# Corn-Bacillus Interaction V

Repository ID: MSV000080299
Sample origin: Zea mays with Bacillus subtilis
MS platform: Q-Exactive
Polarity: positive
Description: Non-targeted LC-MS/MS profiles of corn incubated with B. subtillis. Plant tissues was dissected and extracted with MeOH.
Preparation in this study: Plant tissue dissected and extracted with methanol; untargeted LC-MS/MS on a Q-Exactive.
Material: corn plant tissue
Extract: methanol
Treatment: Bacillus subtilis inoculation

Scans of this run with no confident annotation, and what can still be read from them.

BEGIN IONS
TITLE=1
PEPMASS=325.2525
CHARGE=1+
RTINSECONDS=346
81.070 45 C6H9+
95.086 67 C7H11+
105.070 77 C8H9+
107.086 43 C8H11+
109.101 43 C8H13+
111.081 52 C7H11O+
119.086 100 C9H11+
121.103 67
133.101 35 C10H13+
137.096 37 C9H13O+
145.101 82 C11H13+
169.102 45 C13H13+
201.167 35
284.295 43
END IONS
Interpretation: Tentative composition C23H33O+. (p = 0.63)

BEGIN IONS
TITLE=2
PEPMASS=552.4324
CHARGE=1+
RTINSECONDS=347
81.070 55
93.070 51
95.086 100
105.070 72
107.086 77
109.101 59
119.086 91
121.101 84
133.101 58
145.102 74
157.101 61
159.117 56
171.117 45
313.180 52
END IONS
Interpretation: Fragments with one fitting formula: 171.117 C13H15+, 159.117 C12H15+, 157.101 C12H13+, 145.102 C11H13+, 133.101 C10H13+, 121.101 C9H13+, 119.086 C9H11+, 109.101 C8H13+, 107.086 C8H11+, 105.070 C8H9+, 95.086 C7H11+, 93.070 C7H9+, 81.070 C6H9+.

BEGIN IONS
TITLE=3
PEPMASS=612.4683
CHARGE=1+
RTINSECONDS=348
75.044 28 C3H7O2+
89.060 100 C4H9O2+
91.058 6
95.087 5 C7H11+
109.102 5 C8H13+
119.086 3
133.086 12 C6H13O3+
165.130 5
175.150 7
177.166 3
207.174 10 C14H23O+
279.163 6
299.065 3
357.075 8
END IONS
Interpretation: Likely formula C31H62O10 ([M+NH4]+, ion C31H66NO10+). This scan alone may not settle the call. (p = 0.76)

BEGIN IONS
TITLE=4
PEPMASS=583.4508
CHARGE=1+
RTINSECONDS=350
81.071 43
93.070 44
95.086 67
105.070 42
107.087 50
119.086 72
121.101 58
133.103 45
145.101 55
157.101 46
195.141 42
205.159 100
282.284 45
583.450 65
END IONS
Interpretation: Fragments with one fitting formula: 157.101 C12H13+, 145.101 C11H13+, 121.101 C9H13+, 119.086 C9H11+, 105.070 C8H9+, 95.086 C7H11+, 93.070 C7H9+, 81.071 C6H9+.

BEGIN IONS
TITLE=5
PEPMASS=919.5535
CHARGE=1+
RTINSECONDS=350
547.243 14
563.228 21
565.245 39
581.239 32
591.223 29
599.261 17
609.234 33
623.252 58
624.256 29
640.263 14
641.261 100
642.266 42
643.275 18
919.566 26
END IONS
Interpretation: No annotation.

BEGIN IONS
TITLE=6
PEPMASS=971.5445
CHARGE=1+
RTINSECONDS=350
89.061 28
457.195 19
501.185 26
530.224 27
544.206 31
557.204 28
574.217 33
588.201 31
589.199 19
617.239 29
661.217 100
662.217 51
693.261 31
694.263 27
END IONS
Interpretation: Fragments with one fitting formula: 89.061 C4H9O2+. Possible markers: 89.061 (polyethylene glycol unit).

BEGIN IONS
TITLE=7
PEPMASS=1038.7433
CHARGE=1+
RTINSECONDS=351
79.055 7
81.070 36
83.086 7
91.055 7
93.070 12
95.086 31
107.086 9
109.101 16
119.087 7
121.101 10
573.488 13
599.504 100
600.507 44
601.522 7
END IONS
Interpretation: Fragments with one fitting formula: 121.101 C9H13+, 109.101 C8H13+, 107.086 C8H11+, 95.086 C7H11+, 93.070 C7H9+, 91.055 C7H7+, 83.086 C6H11+, 81.070 C6H9+, 79.055 C6H7+.

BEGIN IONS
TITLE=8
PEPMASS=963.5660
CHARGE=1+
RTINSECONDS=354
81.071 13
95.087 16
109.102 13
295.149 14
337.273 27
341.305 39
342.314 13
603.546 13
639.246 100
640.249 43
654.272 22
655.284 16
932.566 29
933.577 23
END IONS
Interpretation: Fragments with one fitting formula: 95.087 C7H11+, 81.071 C6H9+.

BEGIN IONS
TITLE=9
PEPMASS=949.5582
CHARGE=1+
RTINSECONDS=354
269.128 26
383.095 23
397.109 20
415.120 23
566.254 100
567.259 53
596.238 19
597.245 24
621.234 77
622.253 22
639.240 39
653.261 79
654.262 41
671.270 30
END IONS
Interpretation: No annotation.

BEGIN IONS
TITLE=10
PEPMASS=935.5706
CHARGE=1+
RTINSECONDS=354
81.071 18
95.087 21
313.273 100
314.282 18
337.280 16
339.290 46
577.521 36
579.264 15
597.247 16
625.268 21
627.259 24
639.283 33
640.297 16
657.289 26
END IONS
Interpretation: Fragments with one fitting formula: 95.087 C7H11+, 81.071 C6H9+.

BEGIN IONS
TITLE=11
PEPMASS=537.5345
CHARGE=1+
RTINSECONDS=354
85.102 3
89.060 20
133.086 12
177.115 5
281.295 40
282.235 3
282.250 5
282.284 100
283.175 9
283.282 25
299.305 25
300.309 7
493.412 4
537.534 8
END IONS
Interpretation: Tentative composition C34H69N2O2+. This scan alone may not settle the call. Much of the strong signal is not assigned to this ion.

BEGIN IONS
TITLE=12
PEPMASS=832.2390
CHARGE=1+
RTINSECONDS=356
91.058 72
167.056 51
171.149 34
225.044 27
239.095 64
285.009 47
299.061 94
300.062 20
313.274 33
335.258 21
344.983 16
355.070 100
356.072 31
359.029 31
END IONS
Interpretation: Likely siloxane background ion. (p = 0.95)

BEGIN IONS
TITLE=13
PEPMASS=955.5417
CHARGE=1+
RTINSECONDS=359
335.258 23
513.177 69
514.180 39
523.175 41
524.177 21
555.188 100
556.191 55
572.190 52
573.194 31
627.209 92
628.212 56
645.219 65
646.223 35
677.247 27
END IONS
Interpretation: Not annotated.

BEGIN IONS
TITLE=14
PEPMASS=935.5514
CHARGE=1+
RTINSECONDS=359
81.071 19 C6H9+
83.087 24 C6H11+
95.087 20 C7H11+
293.133 21 C23H17+
313.273 100 C19H37O3+
337.280 30
339.290 51 C21H39O3+
577.520 36 C37H69O4+
579.231 18
597.235 49
598.247 20
611.259 19
615.260 25
624.268 22
END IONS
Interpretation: Tentative composition C47H84O16P+. (p = 0.58).
Structure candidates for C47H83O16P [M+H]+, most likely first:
0.04 CCCCCCC=CCCCCCCCCCC(=O)OCC1COP(=O)(O)OC2C(O)C(O)C(O)C(CCCCCCC(=O)O1)C(=O)CC(O)C(C=CC(O)CCCCC)C(O)C2O
0.04 CCCCCCCCC=CCCCCCCCC(=O)OCC1COP(=O)(O)OC2C(O)C(O)C(O)C(CCCCCCC(=O)O1)C(=O)CC(O)C(C=CC(O)CCCCC)C(O)C2O
0.04 CCCCCCC=CCCCCCCCCCC(=O)OCC1COP(=O)(O)OC2C(O)C(O)C(C=CC(O)CCCCC)C(=O)CC(O)C(CCCCCCC(=O)O1)C(O)C(O)C2O
0.03 CCCCCCCCC=CCCCCCCCC(=O)OCC1COP(=O)(O)OC2C(O)C(O)C(C=CC(O)CCCCC)C(=O)CC(O)C(CCCCCCC(=O)O1)C(O)C(O)C2O
0.85 not listed

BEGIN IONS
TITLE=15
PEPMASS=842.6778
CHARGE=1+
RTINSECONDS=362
81.070 26 C6H9+
95.086 17 C7H11+
109.102 12 C8H13+
262.253 67 C18H32N+
280.268 61
281.272 12
298.278 16
615.499 9
644.600 21 C42H78NO3+
662.610 100 C42H80NO4+
663.613 57
664.626 11 C42H82NO4+
680.621 29 C42H82NO5+
681.628 10
END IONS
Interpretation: A weak lead: HexCer 42:2;O4, C48H91NO10, [M+H]+. (p = 0.67)
